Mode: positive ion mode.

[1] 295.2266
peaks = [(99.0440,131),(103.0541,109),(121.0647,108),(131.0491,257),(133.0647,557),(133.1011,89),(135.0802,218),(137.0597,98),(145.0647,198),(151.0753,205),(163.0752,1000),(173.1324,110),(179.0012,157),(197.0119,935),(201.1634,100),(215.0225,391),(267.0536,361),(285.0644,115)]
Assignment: Main product ions: 133.0647 C9H9O+, 131.0491 C9H7O+. Ion C18H31O3+, likely [M+H]+ of C18H30O3; structure open. Some main peaks are unassigned, so the spectrum may be mixed. It comes off at 3.4 min.

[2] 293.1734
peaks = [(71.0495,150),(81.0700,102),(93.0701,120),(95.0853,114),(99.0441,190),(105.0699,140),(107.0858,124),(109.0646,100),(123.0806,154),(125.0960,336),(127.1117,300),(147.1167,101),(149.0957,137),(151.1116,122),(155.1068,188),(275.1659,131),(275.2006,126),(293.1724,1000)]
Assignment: Precursor loses C6H10O4 to 147.1167. Fragments with one fitting formula: 155.1068 C9H15O2+, 127.1117 C8H15O+, 125.0960 C8H13O+, 123.0806 C8H11O+, 99.0441 C5H7O2+. No confident formula. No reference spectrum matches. It comes off at 3.5 min.

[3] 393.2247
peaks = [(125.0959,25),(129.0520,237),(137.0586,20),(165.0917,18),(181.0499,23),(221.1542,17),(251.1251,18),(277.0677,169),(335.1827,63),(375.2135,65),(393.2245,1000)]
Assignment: Precursor loses H2O to 375.2135. Ion C20H34NaO6+, likely [M+Na]+ of C20H34O6; structure open. This scan alone may not settle the call. It comes off at 3.7 min.

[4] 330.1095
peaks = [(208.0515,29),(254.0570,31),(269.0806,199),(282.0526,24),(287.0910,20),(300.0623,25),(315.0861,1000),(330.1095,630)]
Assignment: Likely metal adduct ion. It comes off at 3.9 min.

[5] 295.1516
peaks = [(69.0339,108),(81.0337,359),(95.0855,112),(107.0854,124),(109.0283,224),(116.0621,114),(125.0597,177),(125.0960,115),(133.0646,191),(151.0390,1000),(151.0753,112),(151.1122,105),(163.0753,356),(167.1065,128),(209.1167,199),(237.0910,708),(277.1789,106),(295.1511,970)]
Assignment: Ion formula probably C14H24NaO5+. Another ion of the same compound would help confirm this. It comes off at 3.7 min.

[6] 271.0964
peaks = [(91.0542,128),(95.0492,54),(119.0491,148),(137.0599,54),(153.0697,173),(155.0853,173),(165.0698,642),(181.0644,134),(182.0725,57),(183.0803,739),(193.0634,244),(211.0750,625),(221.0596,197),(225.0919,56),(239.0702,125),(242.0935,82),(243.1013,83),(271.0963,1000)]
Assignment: Precursor loses CO to 243.1013, CH4O to 239.0702, C2H4O2 to 211.0750. Fragment formulas: 183.0803 C13H11O+, 165.0698 C13H9+. [M+H]+ of C16H14O4; a weak lead is COc1cc(C=Cc2ccc(O)c(C=O)c2)ccc1O or something close to it. Likely class: Stilbenes. It comes off at 3.3 min.
Possible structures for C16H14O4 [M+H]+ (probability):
COc1cc(C=Cc2ccc(O)c(C=O)c2)ccc1O (12%)
COc1cc(C=Cc2ccc(O)cc2)cc(C=O)c1O (in silico) (5%)
other (83%)

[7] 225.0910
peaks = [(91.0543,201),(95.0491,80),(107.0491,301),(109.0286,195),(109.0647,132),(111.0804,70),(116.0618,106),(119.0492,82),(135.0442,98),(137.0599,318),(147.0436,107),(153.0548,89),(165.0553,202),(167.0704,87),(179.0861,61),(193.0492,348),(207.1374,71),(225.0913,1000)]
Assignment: Precursor loses CH2O2 to 179.0861, C6H6 to 147.0436. Fragments: 137.0599 C8H9O2+, 107.0491 C7H7O+, 91.0543 C7H7+. Ion formula probably C15H13O2+. It comes off at 3.7 min.
Possible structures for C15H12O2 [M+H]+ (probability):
Isoflavanone, O=C1c2ccccc2OCC1c1ccccc1 (10%)
other (90%)

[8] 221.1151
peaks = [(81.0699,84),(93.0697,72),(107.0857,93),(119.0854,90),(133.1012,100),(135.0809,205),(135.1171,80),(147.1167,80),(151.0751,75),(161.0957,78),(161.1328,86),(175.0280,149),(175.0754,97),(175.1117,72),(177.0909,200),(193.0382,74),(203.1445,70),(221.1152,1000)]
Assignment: Ion formula probably C11H18NaO3+. The call may need more than this one scan. It comes off at 4.0 min.

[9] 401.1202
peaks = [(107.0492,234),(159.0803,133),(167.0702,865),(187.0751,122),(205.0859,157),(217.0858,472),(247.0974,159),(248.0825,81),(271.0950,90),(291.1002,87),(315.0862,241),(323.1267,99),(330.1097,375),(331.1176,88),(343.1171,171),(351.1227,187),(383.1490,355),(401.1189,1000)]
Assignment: Likely metal adduct ion. It comes off at 3.3 min.

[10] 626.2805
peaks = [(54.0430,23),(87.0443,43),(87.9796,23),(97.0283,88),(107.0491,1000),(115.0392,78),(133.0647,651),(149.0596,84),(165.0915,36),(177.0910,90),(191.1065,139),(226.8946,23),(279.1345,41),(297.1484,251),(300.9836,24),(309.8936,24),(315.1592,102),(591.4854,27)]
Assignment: Fragments: 133.0647 C9H9O+, 107.0491 C7H7O+. [M+NH4]+ of C30H40O13; a weak lead is O=C(CCc1ccc(O)cc1)CC(CCc1ccc(O)cc1)OC1OCC(O)C(OC2OC(CO)C(O)C(O)C2O)C1O or something close to it. Likely class: Diarylheptanoids. It comes off at 3.4 min.
Possible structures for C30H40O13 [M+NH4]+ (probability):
O=C(CCc1ccc(O)cc1)CC(CCc1ccc(O)cc1)OC1OC(CO)C(O)C(O)C1OC1OCC(O)(CO)C1O (5%)
O=C(CCc1ccc(O)cc1)CC(CCc1ccc(O)cc1)OC1OC(COC2OC(CO)C(O)C2O)C(O)C(O)C1O (4%)
O=C(CCc1ccc(O)cc1)CC(CCc1ccc(O)cc1)OC1OC(COC2OCC(O)(CO)C2O)C(O)C(O)C1O (4%)
O=C(CCc1ccc(O)cc1)CC(CCc1ccc(O)cc1)OC1OCC(O)C(OC2OC(CO)C(O)C(O)C2O)C1O (3%)
other (84%)

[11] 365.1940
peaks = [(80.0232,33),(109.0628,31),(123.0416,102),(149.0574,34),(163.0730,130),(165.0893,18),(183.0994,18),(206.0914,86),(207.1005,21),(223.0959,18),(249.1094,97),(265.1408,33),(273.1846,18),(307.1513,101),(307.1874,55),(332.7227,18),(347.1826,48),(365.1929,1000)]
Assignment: Precursor loses H2O to 347.1826. Ion formula probably C18H30NaO6+. This scan alone may not settle the call. It comes off at 3.8 min.

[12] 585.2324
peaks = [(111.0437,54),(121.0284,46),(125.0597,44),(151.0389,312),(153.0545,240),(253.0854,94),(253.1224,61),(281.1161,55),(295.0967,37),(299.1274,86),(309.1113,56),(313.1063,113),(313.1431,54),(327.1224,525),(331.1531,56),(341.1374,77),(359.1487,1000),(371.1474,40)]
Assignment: Main product ions: 359.1487 C20H23O6+, 327.1224 C19H19O5+, 153.0545 C8H9O3+, 151.0389 C8H7O3+. Ion C31H37O11+, likely [M+H]+ of C31H36O11; structure open. It comes off at 4.0 min.
Possible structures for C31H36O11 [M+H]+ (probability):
COc1cc(C(=O)C(CO)Oc2c(OC)cc(C3Oc4c(OC)cc(CCCO)cc4C3CO)cc2OC)ccc1O (in silico) (17%)
COC1=CC2(C=C(OC)C1=O)C(CO)C(c1ccc(O)c(OC)c1)OC2C(CO)Oc1ccc(C=CCO)cc1OC (3%)
other (80%)

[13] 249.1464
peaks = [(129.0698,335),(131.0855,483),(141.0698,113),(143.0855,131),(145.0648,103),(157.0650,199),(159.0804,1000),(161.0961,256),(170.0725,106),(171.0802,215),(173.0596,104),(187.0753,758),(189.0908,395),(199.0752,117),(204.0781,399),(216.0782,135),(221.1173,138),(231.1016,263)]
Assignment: No confident formula. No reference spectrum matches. It comes off at 3.5 min.

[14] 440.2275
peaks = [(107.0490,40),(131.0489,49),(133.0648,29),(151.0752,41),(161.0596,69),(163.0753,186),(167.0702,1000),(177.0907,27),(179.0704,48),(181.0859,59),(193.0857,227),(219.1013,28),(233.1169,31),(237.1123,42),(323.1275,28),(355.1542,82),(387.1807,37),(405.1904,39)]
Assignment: Main product ions: 193.0857 C11H13O3+, 167.0702 C9H11O3+. [M+NH4]+ of C22H30O8; best candidate, uncertain: 5,5'-Dimethoxysecoisolariciresinol, COc1cc(CC(CO)C(CO)Cc2cc(OC)c(O)c(OC)c2)cc(OC)c1O. Likely class: Dibenzylbutane lignans. It comes off at 3.3 min.
Possible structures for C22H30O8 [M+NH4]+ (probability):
5,5'-Dimethoxysecoisolariciresinol, COc1cc(CC(CO)C(CO)Cc2cc(OC)c(O)c(OC)c2)cc(OC)c1O (54%)
other (46%)

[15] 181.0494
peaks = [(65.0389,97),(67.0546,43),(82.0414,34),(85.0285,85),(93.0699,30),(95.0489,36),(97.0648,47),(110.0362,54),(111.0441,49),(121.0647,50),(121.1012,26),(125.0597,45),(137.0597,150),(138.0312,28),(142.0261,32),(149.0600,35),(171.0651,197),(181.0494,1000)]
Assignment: Precursor loses CO2 to 137.0597, C3H2O3 to 95.0489. [M+H-H2O]+ of C9H10O5; best candidate, uncertain: Syringic acid, COc1cc(C(=O)O)cc(OC)c1O. It comes off at 3.7 min.
Possible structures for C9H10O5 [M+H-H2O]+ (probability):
Syringic acid, COc1cc(C(=O)O)cc(OC)c1O (55%)
3-Hydroxy-4,5-dimethoxybenzoic acid, COc1cc(C(=O)O)cc(O)c1OC (5%)
other (40%)

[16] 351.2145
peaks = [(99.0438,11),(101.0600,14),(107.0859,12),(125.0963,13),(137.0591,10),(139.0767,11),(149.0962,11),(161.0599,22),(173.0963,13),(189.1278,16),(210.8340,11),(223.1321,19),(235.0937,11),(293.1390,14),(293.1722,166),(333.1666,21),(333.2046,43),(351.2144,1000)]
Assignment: Precursor loses H2O to 333.2046. Fragment formulas: 333.2046 C18H30NaO4+, 293.1722 C15H26NaO4+, 161.0599 C10H9O2+. Ion C18H32NaO5+, likely [M+Na]+ of C18H32O5; structure open. It comes off at 3.3 min.

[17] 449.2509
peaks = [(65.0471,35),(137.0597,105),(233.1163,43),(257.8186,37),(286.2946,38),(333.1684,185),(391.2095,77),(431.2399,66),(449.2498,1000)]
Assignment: Precursor loses H2O to 431.2399. Fragments: 431.2399 C23H36NaO6+, 391.2095 C20H32NaO6+, 233.1163 C14H17O3+, 137.0597 C8H9O2+. Ion formula probably C23H38NaO7+. It comes off at 4.0 min.

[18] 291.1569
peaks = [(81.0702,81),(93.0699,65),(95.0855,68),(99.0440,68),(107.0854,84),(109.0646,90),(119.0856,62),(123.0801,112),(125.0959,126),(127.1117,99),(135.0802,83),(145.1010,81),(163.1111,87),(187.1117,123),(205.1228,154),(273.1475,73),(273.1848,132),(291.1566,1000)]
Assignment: Precursor loses H2O to 273.1475. Main product ions: 205.1228 C13H17O2+, 125.0959 C8H13O+. Ion formula probably C15H24NaO4+. It comes off at 4.0 min.

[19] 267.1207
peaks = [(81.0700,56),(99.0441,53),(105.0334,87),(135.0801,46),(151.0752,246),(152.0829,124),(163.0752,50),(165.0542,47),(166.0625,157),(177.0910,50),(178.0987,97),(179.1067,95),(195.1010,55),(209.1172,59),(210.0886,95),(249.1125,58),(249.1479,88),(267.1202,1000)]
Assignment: Fragments with one fitting formula: 135.0801 C9H11O+, 99.0441 C5H7O2+, 81.0700 C6H9+. No confident formula. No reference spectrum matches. It comes off at 3.6 min.

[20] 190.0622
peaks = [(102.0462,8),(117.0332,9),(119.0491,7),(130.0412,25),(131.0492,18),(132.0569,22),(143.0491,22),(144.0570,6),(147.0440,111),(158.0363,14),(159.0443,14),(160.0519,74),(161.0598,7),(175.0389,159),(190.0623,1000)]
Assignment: Probably not a sample metabolite as such: calcium adduct ion, CaC5H14N2O3+. It comes off at 3.9 min.

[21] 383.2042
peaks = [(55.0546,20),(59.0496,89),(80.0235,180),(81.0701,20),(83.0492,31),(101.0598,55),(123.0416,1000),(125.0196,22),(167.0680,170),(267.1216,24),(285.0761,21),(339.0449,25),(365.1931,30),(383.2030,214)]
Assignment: Ion C18H32NaO7+, likely [M+Na]+ of C18H32O7; structure open. Another ion of the same compound would help confirm this. It comes off at 3.8 min.

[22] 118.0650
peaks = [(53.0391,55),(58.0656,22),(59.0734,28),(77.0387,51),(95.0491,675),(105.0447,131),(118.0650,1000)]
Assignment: Peaks explained: 77.0387 C6H5+, 53.0391 C4H5+. Ion formula probably C8H8N+. It comes off at 3.4 min.

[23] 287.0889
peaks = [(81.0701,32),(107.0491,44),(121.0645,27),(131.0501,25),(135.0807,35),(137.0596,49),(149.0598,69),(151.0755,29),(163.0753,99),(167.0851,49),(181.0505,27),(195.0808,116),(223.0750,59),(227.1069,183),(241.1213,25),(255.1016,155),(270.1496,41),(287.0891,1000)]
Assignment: Ion C14H16NaO5+, likely [M+Na]+ of C14H16O5; structure open. Another ion of the same compound would help confirm this. It comes off at 3.7 min.

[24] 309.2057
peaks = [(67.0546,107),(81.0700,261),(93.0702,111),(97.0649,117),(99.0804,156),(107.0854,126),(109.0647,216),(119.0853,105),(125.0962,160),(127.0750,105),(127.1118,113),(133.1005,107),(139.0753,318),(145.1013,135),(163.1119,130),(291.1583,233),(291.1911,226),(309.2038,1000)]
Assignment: Fragments with one fitting formula: 139.0753 C8H11O2+, 125.0962 C8H13O+, 109.0647 C7H9O+, 99.0804 C6H11O+, 81.0700 C6H9+. No confident formula. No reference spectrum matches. It comes off at 3.5 min.

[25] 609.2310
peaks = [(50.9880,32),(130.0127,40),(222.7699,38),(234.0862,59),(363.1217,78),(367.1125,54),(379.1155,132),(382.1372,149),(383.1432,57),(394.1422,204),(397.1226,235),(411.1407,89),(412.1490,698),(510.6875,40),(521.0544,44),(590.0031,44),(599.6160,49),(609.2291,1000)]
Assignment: [M+Na]+ of C31H38O11; best candidate, uncertain: COc1cc(C(O)C(CO)Oc2c(OC)cc(C3Oc4c(OC)cc(CCCO)cc4C3CO)cc2OC)ccc1O. Likely class: 2-arylbenzofuran flavonoids. It comes off at 3.8 min.
Possible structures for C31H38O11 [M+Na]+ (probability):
COc1cc(C(O)C(CO)Oc2c(OC)cc(C3Oc4c(OC)cc(CCCO)cc4C3CO)cc2OC)ccc1O (56%)
COc1cc(CC2COC(c3cc(OC)c(OC(CO)C(O)c4ccc(O)c(OC)c4)c(OC)c3)C2CO)ccc1O (9%)
COc1ccc(C(O)C(CO)Oc2c(OC)cc(C3Oc4c(OC)cc(CCCO)cc4C3CO)cc2OC)cc1O (6%)
COc1cc(C(O)C(CO)Oc2c(OC)cc(C3OC(CO)c4cc(CCCO)cc(OC)c43)cc2OC)ccc1O (5%)
other (24%)

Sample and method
Source given for the study: environmental samples
Mass spectrometer: Q Exactive
Preparation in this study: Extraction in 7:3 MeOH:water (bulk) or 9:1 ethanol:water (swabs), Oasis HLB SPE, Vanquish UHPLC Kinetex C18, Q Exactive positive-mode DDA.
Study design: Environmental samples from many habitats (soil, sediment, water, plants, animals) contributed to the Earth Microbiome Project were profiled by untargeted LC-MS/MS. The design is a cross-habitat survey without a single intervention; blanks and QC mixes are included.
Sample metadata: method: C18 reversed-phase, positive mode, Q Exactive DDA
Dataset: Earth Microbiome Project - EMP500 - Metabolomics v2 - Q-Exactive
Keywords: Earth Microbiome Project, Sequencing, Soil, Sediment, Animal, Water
